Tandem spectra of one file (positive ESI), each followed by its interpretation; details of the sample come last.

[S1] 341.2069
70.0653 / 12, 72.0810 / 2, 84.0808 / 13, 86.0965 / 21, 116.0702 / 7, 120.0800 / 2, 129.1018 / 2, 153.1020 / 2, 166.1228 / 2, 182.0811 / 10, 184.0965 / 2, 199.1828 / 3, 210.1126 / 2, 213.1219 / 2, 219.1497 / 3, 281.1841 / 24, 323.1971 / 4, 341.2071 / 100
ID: Losses from the precursor: H2O to 323.1971. Small ions: 166.1228 C10H16NO+, 153.1020 C8H13N2O+, 120.0800 C8H10N+, 116.0702 C5H10NO2+, 86.0965 C5H12N+, 84.0808 C5H10N+, 72.0810 C4H10N+, 70.0653 C4H8N+. Commonly read as 86.0965 (leucine or isoleucine immonium), 84.0808 (lysine or pipecolate immonium), 70.0653 (proline immonium), though other structures fit. No confident formula. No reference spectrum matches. Retention time: 2.4 min.

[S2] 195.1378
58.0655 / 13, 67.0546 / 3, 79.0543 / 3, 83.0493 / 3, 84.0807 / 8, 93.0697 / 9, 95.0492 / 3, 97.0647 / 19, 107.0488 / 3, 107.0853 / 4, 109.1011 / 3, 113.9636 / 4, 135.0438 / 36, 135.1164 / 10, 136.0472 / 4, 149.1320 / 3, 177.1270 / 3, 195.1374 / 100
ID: Losses from the precursor: C2H4O2 to 135.1164. Small ions: 149.1320 C11H17+, 135.1164 C10H15+, 109.1011 C8H13+, 107.0853 C8H11+, 97.0647 C6H9O+, 95.0492 C6H7O+, 93.0697 C7H9+, 83.0493 C5H7O+, 79.0543 C6H7+, 67.0546 C5H7+, 58.0655 C3H8N+. No confident formula. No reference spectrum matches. Retention time: 2.4 min.

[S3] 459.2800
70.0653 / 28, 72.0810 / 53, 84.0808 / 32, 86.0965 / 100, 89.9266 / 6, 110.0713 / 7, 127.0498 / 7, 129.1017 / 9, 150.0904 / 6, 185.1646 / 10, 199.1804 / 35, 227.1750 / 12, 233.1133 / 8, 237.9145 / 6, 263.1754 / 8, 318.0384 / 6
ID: Small ions: 127.0498 C5H7N2O2+, 110.0713 C5H8N3+, 86.0965 C5H12N+, 84.0808 C5H10N+, 72.0810 C4H10N+, 70.0653 C4H8N+. Commonly read as 86.0965 (leucine or isoleucine immonium), 84.0808 (lysine or pipecolate immonium), 70.0653 (proline immonium), though other structures fit. Formula candidates: C21H39N4O7+ (89% of fragment height). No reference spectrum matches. Retention time: 2.4 min.

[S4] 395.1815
70.0654 / 35 C4H8N+, 72.0810 / 40 C4H10N+, 84.0807 / 43 C5H10N+, 86.0966 / 100 C5H12N+, 99.0441 / 9 C5H7O2+, 116.0705 / 35 C5H10NO2+, 120.0806 / 59 C8H10N+, 171.0804 / 9 C12H11O+, 185.1650 / 35 C10H21N2O+, 198.0910 / 46 C13H12NO+, 204.0446 / 12, 212.0920 / 8 C10H14NO4+, 234.1121 / 96 C13H16NO3+, 263.1377 / 8 C14H19N2O3+, 341.1500 / 83 C19H21N2O4+, 359.1608 / 48 C19H23N2O5+, 377.1680 / 9, 378.1315 / 9
ID: Ion C19H27N2O7+, likely [M+H]+ of C19H26N2O7; structure open. Likely class: Carboxylic acids and derivatives. Retention time: 2.4 min.

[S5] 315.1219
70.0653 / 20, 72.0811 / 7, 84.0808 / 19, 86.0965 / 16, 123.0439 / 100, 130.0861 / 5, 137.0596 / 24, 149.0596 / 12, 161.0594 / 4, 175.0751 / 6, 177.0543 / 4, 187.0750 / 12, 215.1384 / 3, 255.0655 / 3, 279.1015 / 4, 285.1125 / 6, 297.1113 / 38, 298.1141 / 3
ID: Losses from the precursor: H2O to 297.1113. Small ions: 123.0439 C7H7O2+, 86.0965 C5H12N+, 84.0808 C5H10N+, 72.0811 C4H10N+, 70.0653 C4H8N+. Commonly read as 86.0965 (leucine or isoleucine immonium), 84.0808 (lysine or pipecolate immonium), 70.0653 (proline immonium), though other structures fit. No confident formula. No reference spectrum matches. Retention time: 2.4 min.

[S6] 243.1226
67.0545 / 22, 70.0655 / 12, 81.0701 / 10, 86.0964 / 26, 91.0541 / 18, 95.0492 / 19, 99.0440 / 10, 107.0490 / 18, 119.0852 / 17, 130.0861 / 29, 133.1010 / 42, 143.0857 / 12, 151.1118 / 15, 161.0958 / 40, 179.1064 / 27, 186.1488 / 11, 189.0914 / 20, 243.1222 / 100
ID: Losses from the precursor: 3 H2O to 189.0914, CH2O2 + H2O to 179.1064, C6H10O5 to 81.0701. Small ions: 151.1118 C10H15O+, 133.1010 C10H13+, 119.0852 C9H11+, 107.0490 C7H7O+, 99.0440 C5H7O2+, 95.0492 C6H7O+, 91.0541 C7H7+, 86.0964 C5H12N+, 81.0701 C6H9+, 70.0655 C4H8N+, 67.0545 C5H7+. Commonly read as 91.0541 (benzyl or tropylium), 86.0964 (leucine or isoleucine immonium), 70.0655 (proline immonium), though other structures fit. No confident formula. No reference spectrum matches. Retention time: 2.4 min.

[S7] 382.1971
70.0653 / 9 C4H8N+, 72.0809 / 2, 84.0807 / 9 C5H10N+, 86.0962 / 6 C5H12N+, 95.0603 / 2, 110.0712 / 16 C5H8N3+, 116.0698 / 2, 129.1019 / 2, 136.0751 / 3, 156.0766 / 3, 300.1702 / 6 C17H22N3O2+, 318.1802 / 13 C17H24N3O3+, 336.1910 / 83 C17H26N3O4+, 337.1944 / 8, 382.1957 / 100 C18H28N3O6+ (precursor)
ID: Ion C18H28N3O6+, likely [M+H]+ of C18H27N3O6; structure open. A better scan would help confirm this. Retention time: 2.4 min.

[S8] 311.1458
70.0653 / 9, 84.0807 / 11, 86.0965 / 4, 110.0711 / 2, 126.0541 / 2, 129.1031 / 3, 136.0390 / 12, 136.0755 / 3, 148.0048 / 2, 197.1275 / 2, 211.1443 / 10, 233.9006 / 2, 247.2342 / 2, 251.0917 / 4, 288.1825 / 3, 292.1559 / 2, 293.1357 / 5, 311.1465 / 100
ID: Losses from the precursor: H2O to 293.1357. Formula candidates: C12H19N6O4+ (61% of fragment height). The first would be C12H18N6O4 as [M+H]+. Under C12H19N6O4+: peaks explained: 293.1357 C12H17N6O3+, 197.1275 C10H17N2O2+, 136.0755 C8H10NO+, 136.0390 C7H6NO2+, 129.1031 C6H13N2O+, 126.0541 C6H8NO2+, 110.0711 C5H8N3+, 86.0965 C5H12N+, 84.0807 C5H10N+, 70.0653 C4H8N+. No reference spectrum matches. Retention time: 2.4 min.

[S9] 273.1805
70.0653 / 2 C4H8N+, 114.0545 / 3 C5H8NO2+, 182.1537 / 3 C11H20NO+, 191.1549 / 2 C12H19N2+, 192.1380 / 4 C12H18NO+, 193.1207 / 4, 194.0631 / 4, 196.0593 / 4, 202.0609 / 6, 209.1071 / 3, 210.1486 / 8 C12H20NO2+, 211.1306 / 5, 219.1492 / 12 C13H19N2O+, 237.1604 / 7 C13H21N2O2+, 246.0510 / 5, 255.1128 / 8, 255.1700 / 18 C13H23N2O3+, 273.1804 / 100 C13H25N2O4+ (precursor)
ID: Ion C13H25N2O4+, likely [M+H]+ of C13H24N2O4; structure open. Retention time: 2.4 min.

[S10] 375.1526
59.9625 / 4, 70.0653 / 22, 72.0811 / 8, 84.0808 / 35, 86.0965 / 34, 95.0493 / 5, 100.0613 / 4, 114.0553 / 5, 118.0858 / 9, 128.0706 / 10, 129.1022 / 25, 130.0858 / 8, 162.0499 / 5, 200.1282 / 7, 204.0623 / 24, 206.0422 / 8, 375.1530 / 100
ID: Small ions: 129.1022 C6H13N2O+, 128.0706 C6H10NO2+, 118.0858 C5H12NO2+, 114.0553 C5H8NO2+, 95.0493 C6H7O+, 86.0965 C5H12N+, 84.0808 C5H10N+, 72.0811 C4H10N+, 70.0653 C4H8N+. Commonly read as 86.0965 (leucine or isoleucine immonium), 84.0808 (lysine or pipecolate immonium), 70.0653 (proline immonium), though other structures fit. No confident formula. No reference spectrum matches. Retention time: 2.4 min.

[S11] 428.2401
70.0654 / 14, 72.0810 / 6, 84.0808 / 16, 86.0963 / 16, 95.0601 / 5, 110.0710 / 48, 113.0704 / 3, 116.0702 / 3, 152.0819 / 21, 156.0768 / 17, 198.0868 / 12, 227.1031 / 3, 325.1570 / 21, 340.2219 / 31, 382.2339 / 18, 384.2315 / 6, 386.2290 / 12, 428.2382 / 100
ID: Losses from the precursor: C2H2O to 386.2290, CH2O2 to 382.2339. Small ions: 156.0768 C6H10N3O2+, 152.0819 C7H10N3O+, 116.0702 C5H10NO2+, 113.0704 C5H9N2O+, 110.0710 C5H8N3+, 95.0601 C5H7N2+, 86.0963 C5H12N+, 84.0808 C5H10N+, 72.0810 C4H10N+, 70.0654 C4H8N+. Commonly read as 110.0710 (histidine immonium), 86.0963 (leucine or isoleucine immonium), 84.0808 (lysine or pipecolate immonium), though other structures fit. No confident formula. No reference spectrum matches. Retention time: 2.5 min.

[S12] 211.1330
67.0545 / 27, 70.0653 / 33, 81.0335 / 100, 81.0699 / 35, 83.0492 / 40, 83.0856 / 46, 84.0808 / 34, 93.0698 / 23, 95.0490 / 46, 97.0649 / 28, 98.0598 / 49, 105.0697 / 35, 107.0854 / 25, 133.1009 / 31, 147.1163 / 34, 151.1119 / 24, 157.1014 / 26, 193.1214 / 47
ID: Losses from the precursor: 3 H2O to 157.1014, C2H4O2 to 151.1119, CH2O2 + H2O to 147.1163. Small ions: 151.1119 C10H15O+, 147.1163 C11H15+, 133.1009 C10H13+, 107.0854 C8H11+, 105.0697 C8H9+, 97.0649 C6H9O+, 95.0490 C6H7O+, 93.0698 C7H9+, 83.0856 C6H11+, 83.0492 C5H7O+, 81.0699 C6H9+, 81.0335 C5H5O+, 67.0545 C5H7+. No confident formula. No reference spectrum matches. Retention time: 2.5 min.

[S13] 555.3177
70.0654 / 4 C4H8N+, 86.0963 / 2, 100.0756 / 100 C5H10NO+, 155.1178 / 16 C8H15N2O+, 171.1488 / 11 C9H19N2O+, 225.0903 / 5 C15H13O2+, 421.2123 / 7 C25H29N2O4+, 537.3061 / 17 C30H41N4O5+, 555.3168 / 29 C30H43N4O6+ (precursor)
ID: Ion formula probably C30H43N4O6+. A better scan would help confirm this. Retention time: 2.5 min.

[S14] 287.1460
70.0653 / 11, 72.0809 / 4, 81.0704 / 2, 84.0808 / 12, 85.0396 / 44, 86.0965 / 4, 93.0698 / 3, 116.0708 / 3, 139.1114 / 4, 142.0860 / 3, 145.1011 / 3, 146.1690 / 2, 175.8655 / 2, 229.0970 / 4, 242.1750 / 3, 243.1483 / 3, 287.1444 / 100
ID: Small ions: 145.1011 C11H13+, 93.0698 C7H9+, 86.0965 C5H12N+, 85.0396 C3H5N2O+, 84.0808 C5H10N+, 72.0809 C4H10N+, 70.0653 C4H8N+. Commonly read as 84.0808 (lysine or pipecolate immonium), 70.0653 (proline immonium), though other structures fit. Formula candidates: C10H19N6O4+ (72% of fragment height). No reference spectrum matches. Retention time: 2.5 min.

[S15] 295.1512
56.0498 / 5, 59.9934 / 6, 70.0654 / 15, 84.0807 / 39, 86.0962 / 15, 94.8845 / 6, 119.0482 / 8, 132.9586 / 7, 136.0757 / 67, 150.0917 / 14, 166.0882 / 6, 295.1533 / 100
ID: Small ions: 136.0757 C8H10NO+, 86.0962 C5H12N+, 84.0807 C5H10N+, 70.0654 C4H8N+, 56.0498 C3H6N+. Commonly read as 136.0757 (tyrosine immonium), 86.0962 (leucine or isoleucine immonium), 84.0807 (lysine or pipecolate immonium), though other structures fit. No confident formula. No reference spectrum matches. Retention time: 2.5 min.

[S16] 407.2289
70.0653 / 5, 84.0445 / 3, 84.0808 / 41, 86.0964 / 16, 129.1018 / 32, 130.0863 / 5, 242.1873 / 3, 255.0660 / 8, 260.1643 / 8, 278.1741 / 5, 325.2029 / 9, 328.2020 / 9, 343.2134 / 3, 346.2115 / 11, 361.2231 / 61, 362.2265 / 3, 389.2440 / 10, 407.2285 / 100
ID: Losses from the precursor: CH2O2 to 361.2231. Small ions: 130.0863 C6H12NO2+, 86.0964 C5H12N+, 84.0808 C5H10N+, 70.0653 C4H8N+. Commonly read as 86.0964 (leucine or isoleucine immonium), 84.0808 (lysine or pipecolate immonium), though other structures fit. Formula candidates: C20H31N4O5+ (87% of fragment height). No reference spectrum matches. Retention time: 2.5 min.

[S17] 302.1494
70.0654 / 50 C4H8N+, 84.0810 / 37 C5H10N+, 86.0964 / 28 C5H12N+, 114.0549 / 25 C5H8NO2+, 116.0708 / 31 C5H10NO2+, 120.0807 / 9 C8H10N+, 128.0707 / 22 C6H10NO2+, 130.0653 / 11 C9H8N+, 132.0808 / 33 C9H10N+, 142.0862 / 8 C7H12NO2+, 142.1222 / 8 C8H16NO+, 144.0809 / 11 C10H10N+, 159.0916 / 100 C10H11N2+, 170.0598 / 26 C11H8NO+, 255.1772 / 9, 257.1286 / 7 C15H17N2O2+, 284.1872 / 8, 285.1227 / 50 C16H17N2O3+
ID: Likely trp-pro, NC(Cc1c[nH]c2ccccc12)C(=O)N1CCCC1C(=O)O or a close isomer (C16H19N3O3, [M+H]+). Retention time: 2.5 min.
Chance of each structure for C16H19N3O3 [M+H]+: trp-pro, NC(Cc1c[nH]c2ccccc12)C(=O)N1CCCC1C(=O)O, p=74%; other, p=26%

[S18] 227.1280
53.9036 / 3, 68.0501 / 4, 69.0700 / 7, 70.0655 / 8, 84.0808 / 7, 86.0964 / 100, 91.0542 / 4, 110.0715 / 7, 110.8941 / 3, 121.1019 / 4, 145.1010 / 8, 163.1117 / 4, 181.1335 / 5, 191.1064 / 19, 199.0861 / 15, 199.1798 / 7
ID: Losses from the precursor: 2 H2O to 191.1064. Small ions: 86.0964 C5H12N+, 84.0808 C5H10N+, 70.0655 C4H8N+, 69.0700 C5H9+. Commonly read as 86.0964 (leucine or isoleucine immonium), though other structures fit. Formula candidates: C13H15N4+ (57% of fragment height). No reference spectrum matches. Retention time: 2.5 min.

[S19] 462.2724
70.0654 / 32 C4H8N+, 72.0810 / 6 C4H10N+, 84.0808 / 23 C5H10N+, 86.0965 / 20 C5H12N+, 120.0804 / 6 C8H10N+, 129.1021 / 5 C6H13N2O+, 150.0915 / 11 C9H12NO+, 200.1281 / 7 C10H18NO3+, 263.1751 / 25 C15H23N2O2+, 291.1700 / 6 C16H23N2O3+, 314.2227 / 11 C19H28N3O+, 329.2331 / 20, 359.2446 / 8 C20H31N4O2+, 374.2537 / 38 C20H32N5O2+, 416.2661 / 23 C22H34N5O3+, 417.2506 / 7 C22H33N4O4+, 420.2608 / 8 C21H34N5O4+, 462.2718 / 100 C23H36N5O5+ (precursor)
ID: Ion formula probably C23H36N5O5+. A better scan would help confirm this. Retention time: 2.6 min.

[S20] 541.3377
70.0655 / 11 C4H8N+, 72.0810 / 6 C4H10N+, 84.0803 / 12 C5H10N+, 86.0966 / 11 C5H12N+, 110.0712 / 5 C5H8N3+, 112.1119 / 28 C7H14N+, 129.1026 / 7 C6H13N2O+, 129.1384 / 35 C7H17N2+, 151.0751 / 11 C9H11O2+, 155.1179 / 7 C8H15N2O+, 156.0773 / 6 C6H10N3O2+, 191.0700 / 100 C11H11O3+, 206.1159 / 6, 247.1424 / 6, 248.1279 / 21 C14H18NO3+, 362.2463 / 6, 377.2538 / 26 C20H33N4O3+, 541.3391 / 68 C30H45N4O5+ (precursor)
ID: Ion C30H45N4O5+, likely [M+H]+ of C30H44N4O5; structure open. Retention time: 2.6 min.

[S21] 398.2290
70.0655 / 11 C4H8N+, 72.0808 / 19 C4H10N+, 84.0808 / 28 C5H10N+, 86.0964 / 30 C5H12N+, 95.0605 / 8 C5H7N2+, 110.0711 / 47 C5H8N3+, 116.0706 / 7 C5H10NO2+, 141.0660 / 25 C6H9N2O2+, 142.0866 / 6 C7H12NO2+, 156.0761 / 21 C6H10N3O2+, 169.0970 / 6 C8H13N2O2+, 262.1683 / 5 C15H22N2O2+•, 285.1974 / 5, 295.1464 / 19, 352.2229 / 18 C18H30N3O4+, 354.2225 / 12, 373.9462 / 6, 398.2279 / 100 C19H32N3O6+ (precursor)
ID: Ion formula probably C19H32N3O6+. Retention time: 2.6 min.

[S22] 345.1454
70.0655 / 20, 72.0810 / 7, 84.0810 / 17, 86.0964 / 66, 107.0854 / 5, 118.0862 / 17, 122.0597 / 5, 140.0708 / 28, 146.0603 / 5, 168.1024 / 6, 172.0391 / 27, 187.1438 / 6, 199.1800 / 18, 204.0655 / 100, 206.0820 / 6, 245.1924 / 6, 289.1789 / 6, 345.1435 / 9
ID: Small ions: 168.1024 C9H14NO2+, 140.0708 C7H10NO2+, 118.0862 C5H12NO2+, 107.0854 C8H11+, 86.0964 C5H12N+, 84.0810 C5H10N+, 72.0810 C4H10N+, 70.0655 C4H8N+. Commonly read as 86.0964 (leucine or isoleucine immonium), 84.0810 (lysine or pipecolate immonium), 70.0655 (proline immonium), though other structures fit. Formula candidates: C18H21N2O5+ (79% of fragment height). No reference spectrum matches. Retention time: 2.6 min.

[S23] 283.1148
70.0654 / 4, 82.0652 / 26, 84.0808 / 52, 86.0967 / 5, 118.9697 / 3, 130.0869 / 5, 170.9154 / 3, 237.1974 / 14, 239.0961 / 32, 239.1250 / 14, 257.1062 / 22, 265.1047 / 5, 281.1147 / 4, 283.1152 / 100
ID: Losses from the precursor: CO2 to 239.1250. Small ions: 84.0808 C5H10N+, 82.0652 C5H8N+, 70.0654 C4H8N+. Commonly read as 84.0808 (lysine or pipecolate immonium), though other structures fit. No confident formula. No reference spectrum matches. Retention time: 2.6 min.

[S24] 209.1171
67.0545 / 10 C5H7+, 79.0542 / 15 C6H7+, 93.0698 / 17 C7H9+, 107.0486 / 5 C7H7O+, 107.0853 / 12 C8H11+, 117.0698 / 4 C9H9+, 119.0855 / 9 C9H11+, 121.1010 / 42 C9H13+, 131.0854 / 49 C10H11+, 135.1165 / 41 C10H15+, 145.1010 / 57 C11H13+, 149.0602 / 4 C9H9O2+, 149.0959 / 100 C10H13O+, 163.1115 / 63 C11H15O+, 167.1067 / 22 C10H15O2+, 173.0961 / 9 C12H13O+, 191.1064 / 46 C12H15O2+, 209.1148 / 46 C12H17O3+ (precursor)
ID: [M+H-H2O]+ of C12H18O4; a weak lead is 12-hydroxyjasmonic acid, O=C(O)CC1CCC(=O)C1CC=CCCO or something close to it. Retention time: 2.7 min.
Chance of each structure for C12H18O4 [M+H-H2O]+: 12-hydroxyjasmonic acid, O=C(O)CC1CCC(=O)C1CC=CCCO, p=22%; 4'-hydroxyjasmonic acid, CC(O)C=CCC1C(=O)CCC1CC(=O)O, p=6%; other, p=72%

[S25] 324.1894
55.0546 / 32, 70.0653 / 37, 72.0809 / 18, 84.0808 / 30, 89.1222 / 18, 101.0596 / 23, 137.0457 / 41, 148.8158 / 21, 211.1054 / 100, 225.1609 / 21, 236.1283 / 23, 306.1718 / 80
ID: Small ions: 101.0596 C5H9O2+, 84.0808 C5H10N+, 72.0809 C4H10N+, 70.0653 C4H8N+, 55.0546 C4H7+. Commonly read as 84.0808 (lysine or pipecolate immonium), 70.0653 (proline immonium), though other structures fit. No confident formula. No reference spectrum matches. Retention time: 2.7 min.

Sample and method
Organism or sample type: Mus musculus
Acquired on: Q Exactive
Preparation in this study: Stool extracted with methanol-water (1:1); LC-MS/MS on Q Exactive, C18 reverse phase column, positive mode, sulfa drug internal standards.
Run details: treatment: MV; strain: C57BL/6N; method: C18 reverse phase, positive mode, Q Exactive; extract: methanol-water (1:1); time: post stress; material: stool; sleep: sleep deprivation; latitude and longitude as deposited: 42.06 N, 87.67 W
Title: ONR Primary - Stool
MassIVE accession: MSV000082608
